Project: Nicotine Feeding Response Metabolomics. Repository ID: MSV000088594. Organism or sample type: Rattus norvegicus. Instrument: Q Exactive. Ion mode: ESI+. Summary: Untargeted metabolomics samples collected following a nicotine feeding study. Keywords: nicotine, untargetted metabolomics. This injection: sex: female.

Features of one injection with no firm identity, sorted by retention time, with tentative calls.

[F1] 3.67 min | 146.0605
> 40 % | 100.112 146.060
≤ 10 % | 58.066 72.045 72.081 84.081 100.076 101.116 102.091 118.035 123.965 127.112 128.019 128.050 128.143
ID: Tentative composition C9H8NO+. The call may need more than this one scan.

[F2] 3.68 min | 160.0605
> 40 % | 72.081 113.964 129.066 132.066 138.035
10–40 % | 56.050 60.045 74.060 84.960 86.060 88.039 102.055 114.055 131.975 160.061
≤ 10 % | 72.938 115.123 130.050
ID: Tentative composition C6H10NO4+. Likely class: Carboxylic acids and derivatives. (p = 0.90).
Ranked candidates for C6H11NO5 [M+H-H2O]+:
- N-(2-hydroxyethyl)iminodiacetic acid, O=C(O)CN(CCO)CC(=O)O 20%
- other 80%
Peak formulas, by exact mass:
- 56.050 = C3H6N+
- 60.045 = C2H6NO+
- 72.081 = C4H10N+
- 74.060 = C3H8NO+
- 86.060 = C4H8NO+
- 88.039 = C3H6NO2+
- 102.055 = C4H8NO2+
- 114.055 = C5H8NO2+
- 130.050 = C5H8NO3+
- 132.066 = C5H10NO3+
- 160.061 = C6H10NO4+ precursor

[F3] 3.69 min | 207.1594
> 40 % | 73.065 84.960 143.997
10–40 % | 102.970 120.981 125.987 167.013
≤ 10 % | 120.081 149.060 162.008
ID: Likely formula C10H22O4 ([M+H]+, ion C10H23O4+). Some main peaks are unassigned, so the spectrum may be mixed.

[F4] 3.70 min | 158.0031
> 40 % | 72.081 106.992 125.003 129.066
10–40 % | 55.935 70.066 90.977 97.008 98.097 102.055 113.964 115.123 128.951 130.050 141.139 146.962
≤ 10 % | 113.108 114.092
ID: Unassigned.

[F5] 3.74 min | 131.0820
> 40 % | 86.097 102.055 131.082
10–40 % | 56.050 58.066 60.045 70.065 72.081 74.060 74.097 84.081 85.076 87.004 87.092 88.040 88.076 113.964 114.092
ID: Likely formula C5H10N2O2 ([M+H]+, ion C5H11N2O2+). (p = 0.87).
Ranked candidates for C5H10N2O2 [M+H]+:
- 2-imidazolidin-1-ylacetic acid, O=C(O)CN1CCNC1 26%
- other 74%
Peak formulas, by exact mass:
- 56.050 = C3H6N+
- 58.066 = C3H8N+
- 60.045 = C2H6NO+
- 70.065 = C4H8N+
- 72.081 = C4H10N+
- 74.060 = C3H8NO+
- 85.076 = C4H9N2+
- 87.092 = C4H11N2+
- 88.040 = C3H6NO2+
- 88.076 = C4H10NO+
- 102.055 = C4H8NO2+
- 131.082 = C5H11N2O2+ precursor

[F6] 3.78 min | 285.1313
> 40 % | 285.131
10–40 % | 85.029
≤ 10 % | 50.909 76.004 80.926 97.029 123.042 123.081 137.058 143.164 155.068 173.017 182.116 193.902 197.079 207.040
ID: Tentative composition C12H22NaO6+. (p = 0.78).
Ranked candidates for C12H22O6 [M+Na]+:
- oscr#12, CC1OC(OCCCCCC(=O)O)C(O)CC1O 10%
- other 90%
Peak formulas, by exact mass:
- 85.029 = C4H5O2+
- 97.029 = C5H5O2+
- 123.042 = C5H8NaO2+
- 123.081 = C8H11O+
- 137.058 = C6H10NaO2+
- 155.068 = C6H12NaO3+
- 197.079 = C8H14NaO4+
- 285.131 = C12H22NaO6+ precursor

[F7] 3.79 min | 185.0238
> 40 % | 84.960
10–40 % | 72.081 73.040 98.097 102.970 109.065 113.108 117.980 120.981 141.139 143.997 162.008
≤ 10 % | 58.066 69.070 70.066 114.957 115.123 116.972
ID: Reads as inorganic or metal-containing ion. (p = 0.80)

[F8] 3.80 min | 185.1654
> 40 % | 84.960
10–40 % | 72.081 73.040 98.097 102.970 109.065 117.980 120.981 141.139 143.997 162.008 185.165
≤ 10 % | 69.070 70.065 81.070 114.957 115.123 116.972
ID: Tentative composition C10H21N2O+. The call may need more than this one scan. Some main peaks are unassigned, so the spectrum may be mixed.
